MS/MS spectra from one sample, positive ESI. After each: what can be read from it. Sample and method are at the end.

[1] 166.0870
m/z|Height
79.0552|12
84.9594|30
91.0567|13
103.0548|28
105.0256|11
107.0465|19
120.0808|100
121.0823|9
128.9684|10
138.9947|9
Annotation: [M+H]+ of C9H11NO2, probably Phenylalanine, NC(Cc1ccccc1)C(=O)O. This scan alone may not settle the call. (p = 0.80). RT = 76 s.
Ranked candidates for C9H11NO2 [M+H]+: Phenylalanine, NC(Cc1ccccc1)C(=O)O (0.80) | none of these (0.20)
Peaks: 120.0808 = C8H10N+ phenylalanine immonium | 103.0548 = C8H7+ loss of CH5NO2 | 79.0552 = C6H7+ (piece *c1ccccc1)

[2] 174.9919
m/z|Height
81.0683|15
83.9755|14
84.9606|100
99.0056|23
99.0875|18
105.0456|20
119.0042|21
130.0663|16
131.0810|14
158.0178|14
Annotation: No confident match or formula. RT = 80 s

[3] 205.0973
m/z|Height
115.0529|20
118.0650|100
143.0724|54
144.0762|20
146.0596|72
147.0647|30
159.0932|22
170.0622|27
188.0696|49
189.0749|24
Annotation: Likely formula C11H12N2O2 ([M+H]+, ion C11H13N2O2+). Likely class: Carboxylic acids and derivatives. (p = 0.90). RT = 89 s.
Ranked candidates for C11H12N2O2 [M+H]+: Tryptophan, NC(Cc1c[nH]c2ccccc12)C(=O)O (0.36) | none of these (0.64)
Peaks: 188.0696 = C11H10NO2+ loss of NH3 | 159.0932 = C10H11N2+ loss of CH2O2 | 146.0596 = C9H8NO+ loss of C2H5NO | 118.0650 = C8H8N+ loss of C3H5NO2 | 115.0529 = C9H7+ loss of C2H6N2O2

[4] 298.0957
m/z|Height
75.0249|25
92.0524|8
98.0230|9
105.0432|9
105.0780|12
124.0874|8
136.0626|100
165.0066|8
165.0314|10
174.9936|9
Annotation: [M+H]+ of C11H15N5O3S; best candidate, uncertain: 5'-methylthioadenosine, CSCC1OC(n2cnc3c(N)ncnc32)C(O)C1O. Likely class: 5'-deoxyribonucleosides. (p = 0.56). RT = 93 s.
Ranked candidates for C11H15N5O3S [M+H]+: 5'-methylthioadenosine, CSCC1OC(n2cnc3c(N)ncnc32)C(O)C1O (0.56) | none of these (0.44)
Peaks: 136.0626 = C5H6N5+ | 124.0874 = C6H10N3+ | 105.0432 = C6H5N2+ | 98.0230 = C4H4NO2+ | 92.0524 = C3H10NS+ | 75.0249 = C3H7S+

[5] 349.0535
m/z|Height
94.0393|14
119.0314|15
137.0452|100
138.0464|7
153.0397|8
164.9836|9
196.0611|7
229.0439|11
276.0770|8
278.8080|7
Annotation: [M+H]+ of C10H13N4O8P; probably Inosine-5'-monophosphate, O=c1nc[nH]c2c1ncn2C1OC(COP(=O)(O)O)C(O)C1O or a near isomer. (p = 0.82). RT = 107 s.
Ranked candidates for C10H13N4O8P [M+H]+: Inosine-5'-monophosphate, O=c1nc[nH]c2c1ncn2C1OC(COP(=O)(O)O)C(O)C1O (0.48) | Inosine 2'-phosphate, O=c1nc[nH]c2c1ncn2C1OC(CO)C(O)C1OP(=O)(O)O (0.07) | inosine 3'-monophosphate, O=P(O)(O)OC1C(CO)OC(n2cnc3c(O)ncnc32)C1O (0.07) | none of these (0.38)
Peaks: 196.0611 = C9H10NO4+ | 94.0393 = C4H4N3+

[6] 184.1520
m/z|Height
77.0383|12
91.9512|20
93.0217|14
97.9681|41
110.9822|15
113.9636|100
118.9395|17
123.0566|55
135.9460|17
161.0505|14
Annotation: Unassigned. RT = 110 s

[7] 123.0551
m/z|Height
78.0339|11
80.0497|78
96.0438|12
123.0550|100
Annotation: [M+H]+ of C6H6N2O, probably Nicotinamide, NC(=O)c1cccnc1. Likely class: Pyridines and derivatives. (p = 0.90). RT = 118 s.
Ranked candidates for C6H6N2O [M+H]+: Nicotinamide, NC(=O)c1cccnc1 (0.90) | none of these (0.10)
Peaks: 123.0550 = C6H7N2O+ precursor | 96.0438 = C5H6NO+ loss of HCN | 80.0497 = C5H6N+ loss of HNCO | 78.0339 = C5H4N+ loss of CH3NO

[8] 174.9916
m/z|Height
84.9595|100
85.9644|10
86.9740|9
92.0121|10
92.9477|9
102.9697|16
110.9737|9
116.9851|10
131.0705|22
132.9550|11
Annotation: Likely inorganic or metal-containing ion. This scan alone may not settle the call. (p = 0.74). RT = 122 s

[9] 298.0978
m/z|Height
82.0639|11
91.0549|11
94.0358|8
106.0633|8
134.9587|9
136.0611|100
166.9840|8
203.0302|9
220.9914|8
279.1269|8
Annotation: Ion formula probably C11H16N5O3S+. (p = 0.55). RT = 126 s.
Peaks: 136.0611 = C5H6N5+ | 91.0549 = C7H7+ | 82.0639 = C5H8N+

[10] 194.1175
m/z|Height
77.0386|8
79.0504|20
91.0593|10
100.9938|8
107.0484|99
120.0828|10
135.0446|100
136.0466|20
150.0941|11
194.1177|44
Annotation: The ion is C11H16NO2+. This scan alone may not settle the call. (p = 0.97). RT = 135 s.
Peaks: 194.1177 = C11H16NO2+ precursor | 135.0446 = C8H7O2+ loss of C3H9N | 107.0484 = C7H7O+ loss of C4H9NO | 77.0386 = C6H5+

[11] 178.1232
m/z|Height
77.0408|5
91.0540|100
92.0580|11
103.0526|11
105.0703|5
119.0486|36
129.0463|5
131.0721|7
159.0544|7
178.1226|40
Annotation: The ion is C11H16NO+. This scan alone may not settle the call. (p = 0.97). RT = 135 s.
Peaks: 178.1226 = C11H16NO+ precursor | 119.0486 = C8H7O+ loss of C3H9N | 105.0703 = C8H9+ loss of C3H7NO | 103.0526 = C8H7+ loss of C3H9NO | 91.0540 = C7H7+ loss of C4H9NO

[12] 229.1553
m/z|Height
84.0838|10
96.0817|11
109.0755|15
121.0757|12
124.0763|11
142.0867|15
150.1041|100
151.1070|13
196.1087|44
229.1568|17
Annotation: Likely formula C11H20N2O3 ([M+H]+, ion C11H21N2O3+). Likely class: Carboxylic acids and derivatives. This scan alone may not settle the call. (p = 0.75). RT = 137 s.
Ranked candidates for C11H20N2O3 [M+H]+: H-Ile-Pro-OH, CCC(C)C(N)C(=O)N1CCCC1C(=O)O (0.08) | Leucylproline, CC(C)CC(N)C(=O)N1CCCC1C(=O)O (0.05) | none of these (0.87)
Peaks: 229.1568 = C11H21N2O3+ precursor | 142.0867 = C7H12NO2+ loss of C4H9NO | 124.0763 = C7H10NO+ | 121.0757 = C7H9N2+ | 109.0755 = C6H9N2+ | 96.0817 = C6H10N+

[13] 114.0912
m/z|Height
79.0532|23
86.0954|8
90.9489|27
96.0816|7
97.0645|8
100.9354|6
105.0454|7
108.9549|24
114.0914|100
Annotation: The ion is C6H12NO+. This scan alone may not settle the call. RT = 137 s

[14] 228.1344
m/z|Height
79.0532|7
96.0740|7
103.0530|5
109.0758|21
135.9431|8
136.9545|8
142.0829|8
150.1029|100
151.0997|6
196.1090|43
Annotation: Ion formula probably C10H18N3O3+. This scan alone may not settle the call. (p = 0.70). RT = 138 s.
Peaks: 196.1090 = C9H14N3O2+ loss of CH4O | 150.1029 = C8H12N3+ loss of C2H6O3 | 109.0758 = C6H9N2+ | 103.0530 = C8H7+ | 79.0532 = C6H7+

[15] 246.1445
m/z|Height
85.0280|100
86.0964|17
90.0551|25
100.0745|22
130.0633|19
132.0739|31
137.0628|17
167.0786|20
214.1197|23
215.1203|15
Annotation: Losses from the precursor: CH4O to 214.1197. Low-mass fragments fit 90.0551 C3H8NO2+, 86.0964 C5H12N+. Possible markers: 86.0964 (leucine or isoleucine immonium). RT = 139 s

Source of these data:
Species: Mus musculus
Instrument: maXis
Material: heart tissue
Health: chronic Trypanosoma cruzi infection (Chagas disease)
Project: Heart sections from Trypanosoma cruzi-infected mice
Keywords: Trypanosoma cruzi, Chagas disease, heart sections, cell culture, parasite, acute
